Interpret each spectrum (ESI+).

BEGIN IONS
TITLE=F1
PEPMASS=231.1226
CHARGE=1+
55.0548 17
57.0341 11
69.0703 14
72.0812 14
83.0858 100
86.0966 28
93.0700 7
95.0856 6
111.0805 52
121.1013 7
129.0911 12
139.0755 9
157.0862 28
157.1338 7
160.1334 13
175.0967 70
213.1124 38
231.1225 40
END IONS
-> Neutral losses: H2O to 213.1124, C6H10O5 to 69.0703. Low-mass fragments fit 95.0856 C7H11+, 93.0700 C7H9+, 86.0966 C5H12N+, 83.0858 C6H11+, 72.0812 C4H10N+, 69.0703 C5H9+, 57.0341 C3H5O+, 55.0548 C4H7+. RT 2.2 min.

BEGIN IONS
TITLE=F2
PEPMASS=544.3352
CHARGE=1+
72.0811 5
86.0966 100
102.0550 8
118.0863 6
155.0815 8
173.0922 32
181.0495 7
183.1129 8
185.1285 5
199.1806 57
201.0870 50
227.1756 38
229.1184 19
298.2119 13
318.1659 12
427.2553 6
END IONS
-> C25H46N5O8+; most likely C25H45N5O8 as [M+H]+. No structure assigned. RT 2.2 min.
Peak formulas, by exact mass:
  427.2553 C20H35N4O6+
  318.1659 C13H24N3O6+
  298.2119 C15H28N3O3+
  229.1184 C10H17N2O4+
  227.1756 C12H23N2O2+
  201.0870 C8H13N2O4+
  199.1806 C11H23N2O+
  185.1285 C9H17N2O2+
  183.1129 C9H15N2O2+
  181.0495 C9H9O4+
  173.0922 C7H13N2O3+
  155.0815 C7H11N2O2+
  118.0863 C5H12NO2+
  102.0550 C4H8NO2+
  86.0966 C5H12N+
  72.0811 C4H10N+

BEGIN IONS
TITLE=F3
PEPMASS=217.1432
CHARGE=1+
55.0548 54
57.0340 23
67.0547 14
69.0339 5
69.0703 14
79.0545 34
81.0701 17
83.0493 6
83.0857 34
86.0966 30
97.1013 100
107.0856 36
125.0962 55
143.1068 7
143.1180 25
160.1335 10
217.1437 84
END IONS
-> Low-mass fragments fit 97.1013 C7H13+, 86.0966 C5H12N+, 83.0857 C6H11+, 81.0701 C6H9+, 69.0703 C5H9+, 69.0339 C4H5O+, 67.0547 C5H7+, 57.0340 C3H5O+, 55.0548 C4H7+. RT 2.2 min.

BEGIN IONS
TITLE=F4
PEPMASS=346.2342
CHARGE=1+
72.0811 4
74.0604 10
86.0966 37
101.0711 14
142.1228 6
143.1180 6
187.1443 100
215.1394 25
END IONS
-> Tentatively Thr-Leu-Ile, CCC(C)C(NC(=O)C(CC(C)C)NC(=O)C(N)C(C)O)C(=O)O or a related isomer (C16H31N3O5, [M+H]+). RT 2.2 min.
Possible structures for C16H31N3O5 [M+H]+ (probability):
  Thr-Ile-Ile, CCC(C)C(NC(=O)C(NC(=O)C(N)C(C)O)C(C)CC)C(=O)O: 0.13
  Thr-Ile-Leu, CCC(C)C(NC(=O)C(N)C(C)O)C(=O)NC(CC(C)C)C(=O)O: 0.07
  Thr-Leu-Ile, CCC(C)C(NC(=O)C(CC(C)C)NC(=O)C(N)C(C)O)C(=O)O: 0.05
  something else: 0.75
Peak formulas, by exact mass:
  215.1394 C10H19N2O3+
  187.1443 C9H19N2O2+
  143.1180 C7H15N2O+
  142.1228 C8H16NO+
  101.0711 C4H9N2O+
  86.0966 C5H12N+
  74.0604 C3H8NO+
  72.0811 C4H10N+

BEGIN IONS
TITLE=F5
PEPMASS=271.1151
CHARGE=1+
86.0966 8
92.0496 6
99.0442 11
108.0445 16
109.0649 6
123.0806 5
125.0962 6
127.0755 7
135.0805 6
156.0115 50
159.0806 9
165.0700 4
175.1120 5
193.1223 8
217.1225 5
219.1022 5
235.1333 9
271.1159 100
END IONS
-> Low-mass fragments fit 92.0496 C6H6N+, 86.0966 C5H12N+. RT 2.3 min.

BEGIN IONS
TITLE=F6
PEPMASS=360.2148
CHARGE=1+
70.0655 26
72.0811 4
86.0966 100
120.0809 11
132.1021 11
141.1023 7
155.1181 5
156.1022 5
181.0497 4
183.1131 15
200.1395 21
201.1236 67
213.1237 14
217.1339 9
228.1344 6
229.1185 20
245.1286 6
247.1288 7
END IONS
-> Tentatively Leu-Asp-Ile, CCC(C)C(NC(=O)C(CC(=O)O)NC(=O)C(N)CC(C)C)C(=O)O or a related isomer (C16H29N3O6, [M+H]+). RT 2.3 min.
Possible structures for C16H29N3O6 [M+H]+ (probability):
  Ile-Asp-Ile, CCC(C)C(N)C(=O)NC(CC(=O)O)C(=O)NC(C(=O)O)C(C)CC: 0.13
  Leu-Asp-Ile, CCC(C)C(NC(=O)C(CC(=O)O)NC(=O)C(N)CC(C)C)C(=O)O: 0.08
  Ile-Asp-Leu, CCC(C)C(N)C(=O)NC(CC(=O)O)C(=O)NC(CC(C)C)C(=O)O: 0.06
  Leu-Asp-Leu, CC(C)CC(N)C(=O)NC(CC(=O)O)C(=O)NC(CC(C)C)C(=O)O: 0.06
  something else: 0.67
Peak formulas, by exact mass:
  247.1288 C10H19N2O5+
  245.1286 C14H17N2O2+
  229.1185 C10H17N2O4+
  228.1344 C10H18N3O3+
  217.1339 C13H17N2O+
  213.1237 C10H17N2O3+
  201.1236 C9H17N2O3+
  200.1395 C9H18N3O2+
  183.1131 C9H15N2O2+
  181.0497 C9H9O4+
  156.1022 C8H14NO2+
  155.1181 C8H15N2O+
  141.1023 C7H13N2O+
  132.1021 C6H14NO2+
  120.0809 C8H10N+
  86.0966 C5H12N+
  72.0811 C4H10N+
  70.0655 C4H8N+

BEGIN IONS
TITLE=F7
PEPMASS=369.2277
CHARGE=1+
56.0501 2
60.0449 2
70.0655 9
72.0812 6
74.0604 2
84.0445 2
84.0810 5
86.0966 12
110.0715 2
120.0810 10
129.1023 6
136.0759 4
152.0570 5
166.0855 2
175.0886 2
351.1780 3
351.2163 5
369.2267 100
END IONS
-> Neutral losses: H2O to 351.2163. Low-mass fragments fit 120.0810 C8H10N+, 86.0966 C5H12N+, 84.0810 C5H10N+, 84.0445 C4H6NO+, 74.0604 C3H8NO+, 72.0812 C4H10N+, 70.0655 C4H8N+, 60.0449 C2H6NO+, 56.0501 C3H6N+. Candidate ion formulas, none certain: C21H29N4O2+ 0.26. RT 2.3 min.

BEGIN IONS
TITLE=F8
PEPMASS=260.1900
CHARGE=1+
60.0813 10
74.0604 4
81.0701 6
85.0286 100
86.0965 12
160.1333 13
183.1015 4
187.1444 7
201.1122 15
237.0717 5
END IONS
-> Low-mass fragments fit 86.0965 C5H12N+, 81.0701 C6H9+, 60.0813 C3H10N+. RT 2.3 min.

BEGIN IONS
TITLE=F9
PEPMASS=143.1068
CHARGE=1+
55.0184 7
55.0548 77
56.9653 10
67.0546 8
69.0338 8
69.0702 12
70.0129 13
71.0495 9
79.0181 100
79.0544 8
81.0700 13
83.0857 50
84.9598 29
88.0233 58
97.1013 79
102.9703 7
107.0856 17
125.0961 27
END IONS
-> Composition C8H15O2+; not identified further. Possibly formed in the source. RT 2.3 min.
Peak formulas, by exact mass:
  125.0961 C8H13O+
  107.0856 C8H11+
  97.1013 C7H13+
  83.0857 C6H11+
  81.0700 C6H9+
  79.0544 C6H7+
  71.0495 C4H7O+
  69.0702 C5H9+
  69.0338 C4H5O+
  67.0546 C5H7+
  55.0548 C4H7+
  55.0184 C3H3O+

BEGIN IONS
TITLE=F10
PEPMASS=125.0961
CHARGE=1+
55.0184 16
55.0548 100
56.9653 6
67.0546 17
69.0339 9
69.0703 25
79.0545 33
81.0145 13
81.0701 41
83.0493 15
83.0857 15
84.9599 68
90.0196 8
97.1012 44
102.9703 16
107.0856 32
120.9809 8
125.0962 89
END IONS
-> C8H13O+; most likely C8H12O as [M+H]+. No structure assigned. RT 2.3 min.
Peak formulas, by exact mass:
  125.0962 C8H13O+ (precursor)
  107.0856 C8H11+
  97.1012 C7H13+
  83.0857 C6H11+
  83.0493 C5H7O+
  81.0701 C6H9+
  79.0545 C6H7+
  69.0703 C5H9+
  69.0339 C4H5O+
  67.0546 C5H7+
  55.0548 C4H7+
  55.0184 C3H3O+

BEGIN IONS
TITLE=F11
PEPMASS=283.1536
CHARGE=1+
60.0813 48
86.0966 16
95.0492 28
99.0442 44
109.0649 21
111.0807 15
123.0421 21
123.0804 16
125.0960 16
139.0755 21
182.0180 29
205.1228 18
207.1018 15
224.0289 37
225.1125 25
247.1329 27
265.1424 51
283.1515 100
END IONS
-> Neutral losses: H2O to 265.1424, 2 H2O to 247.1329. Low-mass fragments fit 86.0966 C5H12N+, 60.0813 C3H10N+. RT 2.3 min.

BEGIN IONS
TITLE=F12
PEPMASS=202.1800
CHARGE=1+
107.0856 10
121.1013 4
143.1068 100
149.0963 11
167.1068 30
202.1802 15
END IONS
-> Likely Hexanoylcholine, CCCCCC(=O)OCC[N+](C)(C)C (C11H24NO2, [M]+). RT 2.3 min.
Possible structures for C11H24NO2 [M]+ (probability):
  Hexanoylcholine, CCCCCC(=O)OCC[N+](C)(C)C: 0.72
  something else: 0.28
Peak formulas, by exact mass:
  202.1802 C11H24NO2+ (precursor)
  143.1068 C8H15O2+
  107.0856 C8H11+

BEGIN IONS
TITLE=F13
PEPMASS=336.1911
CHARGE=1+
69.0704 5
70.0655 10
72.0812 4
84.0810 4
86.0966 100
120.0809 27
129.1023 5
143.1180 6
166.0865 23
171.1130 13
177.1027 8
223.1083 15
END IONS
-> Tentatively Ile-Gly-Phe, CCC(C)C(N)C(=O)NCC(=O)NC(Cc1ccccc1)C(=O)O or a related isomer (C17H25N3O4, [M+H]+). Class: Polypeptides. RT 2.4 min.
Possible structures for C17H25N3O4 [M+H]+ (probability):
  Ile-Gly-Phe, CCC(C)C(N)C(=O)NCC(=O)NC(Cc1ccccc1)C(=O)O: 0.61
  Leu-Gly-Phe, CC(C)CC(N)C(=O)NCC(=O)NC(Cc1ccccc1)C(=O)O: 0.15
  something else: 0.24
Peak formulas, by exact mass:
  223.1083 C11H15N2O3+
  177.1027 C10H13N2O+
  171.1130 C8H15N2O2+
  166.0865 C9H12NO2+
  143.1180 C7H15N2O+
  129.1023 C6H13N2O+
  120.0809 C8H10N+
  86.0966 C5H12N+
  84.0810 C5H10N+
  72.0812 C4H10N+
  70.0655 C4H8N+
  69.0704 C5H9+

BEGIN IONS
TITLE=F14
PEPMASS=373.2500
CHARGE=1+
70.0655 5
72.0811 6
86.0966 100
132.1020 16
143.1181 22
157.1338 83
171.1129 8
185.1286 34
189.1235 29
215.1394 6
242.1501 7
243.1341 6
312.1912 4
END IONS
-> Low-mass fragments fit 86.0966 C5H12N+, 72.0811 C4H10N+. Candidate ion formulas, none certain: C22H33N2O3+ 0.09. RT 2.4 min.

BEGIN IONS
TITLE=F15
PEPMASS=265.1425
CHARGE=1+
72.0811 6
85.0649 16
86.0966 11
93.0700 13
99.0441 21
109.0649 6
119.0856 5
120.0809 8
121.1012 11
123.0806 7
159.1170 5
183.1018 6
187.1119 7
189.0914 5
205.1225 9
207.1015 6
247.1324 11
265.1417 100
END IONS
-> Neutral losses: H2O to 247.1324, C2H4O2 to 205.1225, C6H10O4 to 119.0856. Low-mass fragments fit 159.1170 C12H15+, 120.0809 C8H10N+, 119.0856 C9H11+, 93.0700 C7H9+, 86.0966 C5H12N+, 72.0811 C4H10N+. RT 2.4 min.

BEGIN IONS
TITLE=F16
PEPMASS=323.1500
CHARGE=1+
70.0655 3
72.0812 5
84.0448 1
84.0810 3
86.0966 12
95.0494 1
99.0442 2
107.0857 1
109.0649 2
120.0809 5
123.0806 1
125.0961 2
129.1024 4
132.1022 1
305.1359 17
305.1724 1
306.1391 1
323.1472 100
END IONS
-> Low-mass fragments fit 120.0809 C8H10N+, 107.0857 C8H11+, 86.0966 C5H12N+, 84.0810 C5H10N+, 84.0448 C4H6NO+, 72.0812 C4H10N+, 70.0655 C4H8N+. RT 2.4 min.

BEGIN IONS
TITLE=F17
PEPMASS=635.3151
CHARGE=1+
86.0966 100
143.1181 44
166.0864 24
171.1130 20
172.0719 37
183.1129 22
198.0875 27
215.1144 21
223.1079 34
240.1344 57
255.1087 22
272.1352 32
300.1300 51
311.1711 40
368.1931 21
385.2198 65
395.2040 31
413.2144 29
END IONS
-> Ion formula probably C28H43N8O9+. RT 2.4 min.
Possible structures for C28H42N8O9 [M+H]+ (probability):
  CCC(C)C(NC(=O)C(C)NC(=O)CNC(=O)C(Cc1ccccc1)NC(=O)C(CC(N)=O)NC(=O)C(N)CC(N)=O)C(=O)O: 0.14
  something else: 0.86
Peak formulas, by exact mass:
  413.2144 C17H29N6O6+
  240.1344 C11H18N3O3+
  223.1079 C11H15N2O3+
  215.1144 C8H15N4O3+
  198.0875 C8H12N3O3+
  183.1129 C9H15N2O2+
  172.0719 C6H10N3O3+
  171.1130 C8H15N2O2+
  166.0864 C9H12NO2+
  143.1181 C7H15N2O+
  86.0966 C5H12N+

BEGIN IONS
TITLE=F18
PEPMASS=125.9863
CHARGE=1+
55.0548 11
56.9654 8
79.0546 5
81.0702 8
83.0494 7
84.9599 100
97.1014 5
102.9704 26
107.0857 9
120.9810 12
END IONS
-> No annotation. RT 2.4 min.

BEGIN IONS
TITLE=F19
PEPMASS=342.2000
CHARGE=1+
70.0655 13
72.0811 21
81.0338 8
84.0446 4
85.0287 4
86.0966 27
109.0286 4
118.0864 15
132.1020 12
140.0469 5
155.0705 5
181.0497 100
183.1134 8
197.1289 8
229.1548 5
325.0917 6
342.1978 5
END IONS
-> Low-mass fragments fit 118.0864 C5H12NO2+, 86.0966 C5H12N+, 81.0338 C5H5O+, 72.0811 C4H10N+, 70.0655 C4H8N+. RT 2.4 min.

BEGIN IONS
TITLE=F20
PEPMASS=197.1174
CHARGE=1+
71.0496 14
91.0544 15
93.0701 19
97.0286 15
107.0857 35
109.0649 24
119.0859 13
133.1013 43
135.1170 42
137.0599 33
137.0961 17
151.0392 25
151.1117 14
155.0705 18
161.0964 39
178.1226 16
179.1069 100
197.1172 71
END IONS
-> Likely Loliolide, CC1(C)CC(O)CC2(C)OC(=O)C=C12 (C11H16O3, [M+H]+). Class: Benzofurans. RT 2.4 min.
Possible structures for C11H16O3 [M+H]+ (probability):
  Loliolide, CC1(C)CC(O)CC2(C)OC(=O)C=C12: 0.81
  something else: 0.19
Peak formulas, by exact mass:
  197.1172 C11H17O3+ (precursor)
  179.1069 C11H15O2+
  161.0964 C11H13O+
  155.0705 C8H11O3+
  151.1117 C10H15O+
  137.0961 C9H13O+
  137.0599 C8H9O2+
  135.1170 C10H15+
  119.0859 C9H11+
  109.0649 C7H9O+
  107.0857 C8H11+
  97.0286 C5H5O2+
  93.0701 C7H9+
  91.0544 C7H7+
  71.0496 C4H7O+

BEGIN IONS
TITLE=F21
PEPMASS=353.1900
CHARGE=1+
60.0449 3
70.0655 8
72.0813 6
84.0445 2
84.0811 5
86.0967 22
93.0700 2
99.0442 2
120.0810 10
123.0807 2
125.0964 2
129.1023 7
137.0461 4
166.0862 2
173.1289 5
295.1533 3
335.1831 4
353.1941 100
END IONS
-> Low-mass fragments fit 125.0964 C8H13O+, 120.0810 C8H10N+, 93.0700 C7H9+, 86.0967 C5H12N+, 84.0811 C5H10N+, 84.0445 C4H6NO+, 72.0813 C4H10N+, 70.0655 C4H8N+, 60.0449 C2H6NO+. Candidate ion formulas, none certain: C14H29N2O8+ 0.26; C18H29N2O3S+ 0.13. RT 2.4 min.

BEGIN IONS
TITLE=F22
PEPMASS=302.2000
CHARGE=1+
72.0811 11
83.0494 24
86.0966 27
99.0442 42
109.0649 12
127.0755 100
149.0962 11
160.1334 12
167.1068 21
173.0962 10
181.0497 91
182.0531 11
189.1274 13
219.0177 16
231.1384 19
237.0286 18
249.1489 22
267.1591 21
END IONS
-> Low-mass fragments fit 86.0966 C5H12N+, 72.0811 C4H10N+. RT 2.4 min.

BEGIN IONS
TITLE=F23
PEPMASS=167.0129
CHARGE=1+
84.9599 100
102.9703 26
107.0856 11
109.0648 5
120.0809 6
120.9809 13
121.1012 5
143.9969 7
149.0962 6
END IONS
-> Reads as inorganic or metal-containing ion. RT 2.5 min.

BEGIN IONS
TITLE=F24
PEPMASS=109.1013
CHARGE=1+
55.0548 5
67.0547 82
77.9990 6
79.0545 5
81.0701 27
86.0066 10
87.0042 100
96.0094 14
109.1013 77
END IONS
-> Composition C8H13+; not identified further. RT 2.5 min.

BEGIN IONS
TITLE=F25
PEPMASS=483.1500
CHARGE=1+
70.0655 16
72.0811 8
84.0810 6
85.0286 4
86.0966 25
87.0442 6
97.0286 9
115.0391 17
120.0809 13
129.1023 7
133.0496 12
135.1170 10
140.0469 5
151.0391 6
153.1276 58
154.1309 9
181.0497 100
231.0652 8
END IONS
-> Low-mass fragments fit 135.1170 C10H15+, 120.0809 C8H10N+, 115.0391 C5H7O3+, 87.0442 C4H7O2+, 86.0966 C5H12N+, 84.0810 C5H10N+, 72.0811 C4H10N+, 70.0655 C4H8N+. RT 2.5 min.

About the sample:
Organism: Homo sapiens
Acquired on: Q Exactive
Study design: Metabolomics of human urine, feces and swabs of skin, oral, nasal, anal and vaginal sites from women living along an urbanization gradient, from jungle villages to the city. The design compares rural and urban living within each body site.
Clinical group: healthy
Material: vagina
Method: C18 positive ESI, Q Exactive
Extract: ethanol-water (9:1)
Title: Amerindians UrbanizationGradient
Keywords: feces, urine, skin, urban
Repository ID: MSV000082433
